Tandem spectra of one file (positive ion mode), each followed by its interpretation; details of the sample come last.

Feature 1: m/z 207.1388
    91.0547;999 [C7H7+]
    77.0390;672 [C6H5+]
    105.0685;497 [C8H9+]
    55.0543;413 [C4H7+]
    65.0380;348 [C5H5+]
    79.0549;284 [C6H7+]
    107.0831;268
    116.0606;251
    119.0856;250 [C9H11+]
    115.0497;236
    67.0522;224
    81.0682;222 [C6H9+]
    68.9992;183
    55.0176;179 [C3H3O+]
    107.0485;165 [C7H7O+]
    160.0857;138
    133.0647;136 [C9H9O+]
    104.0620;125
Annotation: The ion is C13H19O2+. A better scan would help confirm this. Confidence 0.98. Elutes at 21.2 min.
Possible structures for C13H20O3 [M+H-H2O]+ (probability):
- Methyl jasmonate, CCC=CCC1C(=O)CCC1CC(=O)OC, p=0.11
- other, p=0.89

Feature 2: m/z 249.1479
    91.0537;999 [C7H7+]
    105.0702;703 [C8H9+]
    79.0538;520 [C6H7+]
    77.0386;465 [C6H5+]
    119.0834;436 [C9H11+]
    128.0602;435
    93.0695;413 [C7H9+]
    67.0541;411 [C5H7+]
    117.0688;388 [C9H9+]
    129.0698;359
    55.0544;311 [C4H7+]
    81.0703;301 [C6H9+]
    143.0832;226
    142.0742;224
    131.0829;216
    115.0533;212 [C9H7+]
    155.0837;173 [C12H11+]
    55.0198;165
Annotation: Likely formula C15H20O3 ([M+H]+, ion C15H21O3+). A better scan would help confirm this. Confidence 0.80. Elutes at 20.7 min.

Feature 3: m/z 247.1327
    231.1388;999
    185.1313;954 [C14H17+]
    175.0767;915
    145.0992;799
    105.0689;799 [C8H9+]
    213.1242;749
    189.0924;629
    121.0987;596
    81.0692;588 [C6H9+]
    119.0843;582 [C9H11+]
    143.0862;526 [C11H11+]
    173.0980;519
    93.0685;496 [C7H9+]
    131.0847;470
    201.1256;460 [C14H17O+]
    173.1261;446
    159.1133;434
    247.1345;431 [precursor]
Annotation: The ion is C15H19O3+. Likely class: Prenol lipids. Confidence 1.00. Elutes at 20.9 min.

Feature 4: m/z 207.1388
    105.0699;999 [C8H9+]
    149.0942;967 [C10H13O+]
    91.0553;872 [C7H7+]
    93.0691;859 [C7H9+]
    119.0868;728
    123.0809;728 [C8H11O+]
    81.0702;662 [C6H9+]
    123.1140;596
    174.1251;508
    145.0914;487
    95.0854;480 [C7H11+]
    133.0983;464
    55.0540;424 [C4H7+]
    109.0640;410 [C7H9O+]
    149.1270;410
    107.0865;404 [C8H11+]
    132.0827;337
    85.0691;332
Annotation: Best ion formula, uncertain: C13H19O2+. Confidence 0.78. Elutes at 20.8 min.

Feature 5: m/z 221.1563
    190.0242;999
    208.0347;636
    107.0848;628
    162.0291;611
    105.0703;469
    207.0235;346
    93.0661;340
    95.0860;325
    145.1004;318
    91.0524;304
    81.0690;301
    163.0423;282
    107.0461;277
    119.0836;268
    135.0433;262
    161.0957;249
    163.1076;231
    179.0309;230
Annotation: Unknown. Elutes at 21.6 min.

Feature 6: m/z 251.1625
    107.0840;999 [C8H11+]
    147.1135;994
    121.0998;942
    95.0842;929 [C7H11+]
    133.0987;888
    93.0703;856 [C7H9+]
    105.0709;844 [C8H9+]
    69.0711;838 [C5H9+]
    109.0993;688 [C8H13+]
    119.0846;592 [C9H11+]
    121.0632;558 [C8H9O+]
    81.0718;539
    99.0436;534 [C5H7O2+]
    149.0964;533 [C10H13O+]
    131.0837;520
    209.1507;514 [C13H21O2+]
    159.1148;496 [C12H15+]
    233.1546;438 [C15H21O2+]
Annotation: Likely formula C15H22O3 ([M+H]+, ion C15H23O3+). Confidence 0.90. Elutes at 21.2 min.

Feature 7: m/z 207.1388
    77.0386;999 [C6H5+]
    91.0532;934 [C7H7+]
    105.0700;701 [C8H9+]
    79.0544;656 [C6H7+]
    53.0388;442 [C4H5+]
    55.0551;400 [C4H7+]
    67.0546;379 [C5H7+]
    55.0179;267 [C3H3O+]
    115.0522;251
    93.0686;228 [C7H9+]
    103.0536;225 [C8H7+]
    81.0703;219 [C6H9+]
    65.0369;191 [C5H5+]
    81.0354;176
    117.0654;152
    159.0791;149 [C11H11O+]
    69.0328;118 [C4H5O+]
    116.0581;108
Annotation: Best ion formula, uncertain: C13H19O2+. Confidence 0.71. Elutes at 20.6 min.

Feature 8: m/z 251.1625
    133.0982;999
    105.0679;921 [C8H9+]
    121.0991;723
    109.0981;627
    131.0847;598
    93.0709;561 [C7H9+]
    147.1168;541 [C11H15+]
    95.0863;517 [C7H11+]
    99.0457;512
    159.1134;437
    119.0853;434 [C9H11+]
    67.0536;431 [C5H7+]
    81.0696;390 [C6H9+]
    71.0506;384
    91.0527;371 [C7H7+]
    173.1319;351 [C13H17+]
    107.0872;350
    145.1012;346
Annotation: Likely formula C15H22O3 ([M+H]+, ion C15H23O3+). Confidence 0.78. Elutes at 21.0 min.

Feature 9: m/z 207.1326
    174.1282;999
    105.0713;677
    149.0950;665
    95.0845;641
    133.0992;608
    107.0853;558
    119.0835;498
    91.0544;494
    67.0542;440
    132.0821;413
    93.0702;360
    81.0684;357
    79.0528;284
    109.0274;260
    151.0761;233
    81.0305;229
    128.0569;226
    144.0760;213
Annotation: Not annotated. Elutes at 20.7 min.

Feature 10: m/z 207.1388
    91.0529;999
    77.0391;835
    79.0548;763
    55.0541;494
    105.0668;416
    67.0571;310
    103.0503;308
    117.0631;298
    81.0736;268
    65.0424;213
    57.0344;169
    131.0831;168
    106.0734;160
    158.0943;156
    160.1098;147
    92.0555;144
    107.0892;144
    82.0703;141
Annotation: Best ion formula, uncertain: C13H19O2+. Some main peaks are unassigned, so the spectrum may be mixed. Elutes at 20.8 min.

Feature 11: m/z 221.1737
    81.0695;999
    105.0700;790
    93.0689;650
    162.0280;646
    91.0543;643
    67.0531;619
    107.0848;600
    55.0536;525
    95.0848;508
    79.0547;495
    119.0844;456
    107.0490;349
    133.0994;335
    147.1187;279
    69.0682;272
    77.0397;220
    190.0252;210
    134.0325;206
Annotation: Ranked ion formulas (unconfirmed): C11H25O4+ (score 0.62, explains 80%). Top candidate: [M+H]+ of C11H24O4. If C11H25O4+: fragment formulas: 119.0844 C9H11+, 107.0848 C8H11+, 105.0700 C8H9+, 95.0848 C7H11+, 93.0689 C7H9+, 91.0543 C7H7+, 81.0695 C6H9+, 79.0547 C6H7+, 77.0397 C6H5+, 69.0682 C5H9+, 67.0531 C5H7+, 55.0536 C4H7+. Elutes at 21.2 min.

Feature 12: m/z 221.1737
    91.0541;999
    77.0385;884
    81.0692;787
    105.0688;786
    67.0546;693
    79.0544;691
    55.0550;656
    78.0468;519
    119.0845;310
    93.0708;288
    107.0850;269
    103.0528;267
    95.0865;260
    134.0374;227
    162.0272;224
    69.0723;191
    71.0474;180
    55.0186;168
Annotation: Ranked ion formulas (unconfirmed): C11H25O4+ (score 0.70, explains 86%). Top candidate: [M+H]+ of C11H24O4. If C11H25O4+: fragments: 119.0845 C9H11+, 107.0850 C8H11+, 105.0688 C8H9+, 95.0865 C7H11+, 93.0708 C7H9+, 91.0541 C7H7+, 81.0692 C6H9+, 79.0544 C6H7+, 77.0385 C6H5+, 71.0474 C4H7O+, 67.0546 C5H7+, 55.0550 C4H7+, 55.0186 C3H3O+. Elutes at 21.2 min.

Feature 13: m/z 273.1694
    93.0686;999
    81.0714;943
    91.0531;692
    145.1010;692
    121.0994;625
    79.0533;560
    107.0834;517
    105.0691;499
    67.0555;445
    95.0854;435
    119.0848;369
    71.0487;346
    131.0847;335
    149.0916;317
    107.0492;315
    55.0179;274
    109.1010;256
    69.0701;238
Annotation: Small ions: 109.1010 C8H13+, 95.0854 C7H11+, 69.0701 C5H9+, 55.0179 C3H3O+. Elutes at 21.0 min.

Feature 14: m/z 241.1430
    55.0537;999 [C4H7+]
    79.0532;941 [C6H7+]
    55.0195;812
    91.0536;751 [C7H7+]
    93.0679;555 [C7H9+]
    83.0480;547 [C5H7O+]
    81.0691;499 [C6H9+]
    67.0550;413 [C5H7+]
    77.0384;385 [C6H5+]
    105.0696;378 [C8H9+]
    153.0690;359 [C12H9+]
    65.0378;259 [C5H5+]
    115.0566;225
    56.0244;179
    103.0518;170
    141.0689;160 [C11H9+]
    111.0373;133
    107.0838;132 [C8H11+]
Annotation: Best ion formula, uncertain: C13H21O4+. Confidence 0.89. Elutes at 21.5 min.

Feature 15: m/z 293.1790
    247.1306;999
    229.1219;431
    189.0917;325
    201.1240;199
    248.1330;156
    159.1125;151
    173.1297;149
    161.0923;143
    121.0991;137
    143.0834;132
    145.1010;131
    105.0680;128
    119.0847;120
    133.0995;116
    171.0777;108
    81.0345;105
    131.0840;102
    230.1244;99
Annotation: Small ions: 81.0345 C5H5O+. Elutes at 20.8 min.

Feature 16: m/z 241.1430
    55.0194;999
    83.0493;601 [C5H7O+]
    91.0517;471
    93.0713;460
    95.0839;453 [C7H11+]
    67.0548;415 [C5H7+]
    81.0701;390 [C6H9+]
    79.0550;370 [C6H7+]
    55.0530;345 [C4H7+]
    105.0682;321 [C8H9+]
    107.0845;294 [C8H11+]
    111.0454;220
    121.1026;210
    145.1012;202
    83.0842;187 [C6H11+]
    97.0633;183 [C6H9O+]
    85.0615;181
    57.0700;178 [C4H9+]
Annotation: Best ion formula, uncertain: C13H21O4+. Confidence 0.89. Elutes at 21.5 min.

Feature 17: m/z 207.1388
    91.0544;999 [C7H7+]
    105.0682;711 [C8H9+]
    77.0390;589 [C6H5+]
    79.0525;589 [C6H7+]
    55.0538;564 [C4H7+]
    81.0690;454 [C6H9+]
    93.0727;453
    67.0542;306 [C5H7+]
    132.0772;285
    107.0839;274 [C8H11+]
    121.1008;244
    117.0631;237
    144.0775;225
    69.0672;217
    119.0842;216 [C9H11+]
    79.0773;196
    95.0523;187
    149.0210;179
Annotation: Best ion formula, uncertain: C13H19O2+. Confidence 0.52. Elutes at 20.8 min.

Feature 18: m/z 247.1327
    161.1301;999
    119.0852;974 [C9H11+]
    145.0986;836
    105.0702;798 [C8H9+]
    133.1006;750
    131.0848;661
    175.1464;590 [C13H19+]
    107.0873;494
    159.1132;494
    95.0843;481 [C7H11+]
    247.1317;475 [precursor]
    229.1207;471 [C15H17O2+]
    185.1323;461 [C14H17+]
    203.1436;438 [C14H19O+]
    161.0921;435
    159.0805;425 [C11H11O+]
    93.0692;415 [C7H9+]
    157.0983;405
Annotation: The ion is C15H19O3+. Confidence 1.00. Elutes at 21.1 min.

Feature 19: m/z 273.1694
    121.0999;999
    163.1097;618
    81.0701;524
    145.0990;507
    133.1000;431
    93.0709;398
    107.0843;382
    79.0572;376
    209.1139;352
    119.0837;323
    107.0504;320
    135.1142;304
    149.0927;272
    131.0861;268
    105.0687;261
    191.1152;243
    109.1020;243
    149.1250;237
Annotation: Small ions: 109.1020 C8H13+, 93.0709 C7H9+, 81.0701 C6H9+. Ranked ion formulas (unconfirmed): C15H21N4O+ (score 0.27, explains 77%). Elutes at 20.5 min.

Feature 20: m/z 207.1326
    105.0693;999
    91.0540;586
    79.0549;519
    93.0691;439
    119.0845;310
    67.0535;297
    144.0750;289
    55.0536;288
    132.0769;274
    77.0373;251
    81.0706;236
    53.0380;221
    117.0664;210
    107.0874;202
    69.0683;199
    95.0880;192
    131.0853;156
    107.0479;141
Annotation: Small ions: 69.0683 C5H9+, 55.0536 C4H7+. Elutes at 20.7 min.

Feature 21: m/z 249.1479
    161.1295;999
    119.0846;873 [C9H11+]
    105.0695;703 [C8H9+]
    133.1001;654
    175.1440;503
    145.0997;498
    93.0701;492 [C7H9+]
    107.0854;424 [C8H11+]
    231.1379;393 [C15H19O2+]
    81.0698;356 [C6H9+]
    131.0843;340
    95.0853;337 [C7H11+]
    147.1162;328 [C11H15+]
    157.1000;305 [C12H13+]
    121.0979;301
    185.1356;256
    147.0789;246 [C10H11O+]
    91.0532;241 [C7H7+]
Annotation: Likely formula C15H20O3 ([M+H]+, ion C15H21O3+). Likely class: Prenol lipids. Confidence 0.90. Elutes at 21.1 min.
Possible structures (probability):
- Quadrone, CC1(C)CC23C4COC(=O)C2CCC1C3CC4=O as [M+H]+, p=0.11
- gamma-lactone-2-keto[5.5.5.5]fenestrane, CC1(C)CC2(C)CC(=O)C3OC(=O)C4CCC1C432 as [M+H]+, p=0.10
- CCC=CC=CC1(C)OC(CC(CO)OC)=CC1=O as [M+H-H2O]+, p=0.04
- other, p=0.75

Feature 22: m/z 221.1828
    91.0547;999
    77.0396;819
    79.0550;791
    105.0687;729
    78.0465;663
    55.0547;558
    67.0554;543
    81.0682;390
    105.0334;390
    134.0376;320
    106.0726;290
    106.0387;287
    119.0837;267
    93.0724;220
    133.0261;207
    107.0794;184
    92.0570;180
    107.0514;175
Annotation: Unknown. Elutes at 21.4 min.

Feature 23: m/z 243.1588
    55.0556;999
    91.0545;861 [C7H7+]
    81.0694;781 [C6H9+]
    67.0543;701 [C5H7+]
    79.0541;617 [C6H7+]
    105.0702;433 [C8H9+]
    93.0690;368 [C7H9+]
    77.0396;245 [C6H5+]
    141.0698;240 [C11H9+]
    119.0837;220 [C9H11+]
    128.0626;205
    95.0856;200 [C7H11+]
    129.0675;173
    109.0611;161
    116.0585;156
    152.0538;152
    85.0630;150 [C5H9O+]
    55.0173;138 [C3H3O+]
Annotation: Likely formula C13H22O4 ([M+H]+, ion C13H23O4+). Confidence 0.70. Elutes at 20.5 min.

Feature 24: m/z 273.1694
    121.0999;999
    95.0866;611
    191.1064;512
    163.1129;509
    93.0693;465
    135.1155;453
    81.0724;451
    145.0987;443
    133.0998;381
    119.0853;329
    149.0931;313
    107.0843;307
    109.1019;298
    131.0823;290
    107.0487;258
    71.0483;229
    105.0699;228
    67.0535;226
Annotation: Small ions: 119.0853 C9H11+, 109.1019 C8H13+, 105.0699 C8H9+, 95.0866 C7H11+. Elutes at 21.0 min.

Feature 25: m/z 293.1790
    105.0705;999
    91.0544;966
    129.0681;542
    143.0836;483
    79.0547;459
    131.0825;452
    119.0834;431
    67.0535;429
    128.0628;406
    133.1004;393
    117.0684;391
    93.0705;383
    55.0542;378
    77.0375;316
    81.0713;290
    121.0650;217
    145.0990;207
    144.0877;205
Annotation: Small ions: 93.0705 C7H9+, 91.0544 C7H7+, 79.0547 C6H7+, 55.0542 C4H7+. Often a marker: 91.0544 (benzyl or tropylium); isomers are possible. Elutes at 20.8 min.

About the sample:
Sample origin: Sarcandra hainanensis
Acquired on: 6520B Q-TOF LC/MS
Sample: material: plant extract
Dataset: UPLC-MS/MS data of Sarcandra hainanensis extract
MassIVE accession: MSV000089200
